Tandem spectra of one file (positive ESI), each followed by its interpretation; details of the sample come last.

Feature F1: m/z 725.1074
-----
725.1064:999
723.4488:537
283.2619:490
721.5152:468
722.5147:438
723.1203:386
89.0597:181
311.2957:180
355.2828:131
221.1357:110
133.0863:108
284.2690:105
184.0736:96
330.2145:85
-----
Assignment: Small ions: 89.0597 C4H9O2+. Formula: undetermined. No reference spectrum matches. Observed at 411 s.

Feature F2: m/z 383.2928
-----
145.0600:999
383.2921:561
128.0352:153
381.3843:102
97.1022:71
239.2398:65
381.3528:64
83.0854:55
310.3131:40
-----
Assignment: Small ions: 145.0600 C5H9N2O3+, 97.1022 C7H13+, 83.0854 C6H11+. Formula: undetermined. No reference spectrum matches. Observed at 415 s.

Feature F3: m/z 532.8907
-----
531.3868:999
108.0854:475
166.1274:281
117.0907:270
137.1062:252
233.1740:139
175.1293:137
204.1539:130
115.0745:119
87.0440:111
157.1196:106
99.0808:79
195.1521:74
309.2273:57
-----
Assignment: Small ions: 99.0808 C6H11O+, 87.0440 C4H7O2+. Formula: undetermined. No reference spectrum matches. Observed at 411 s.
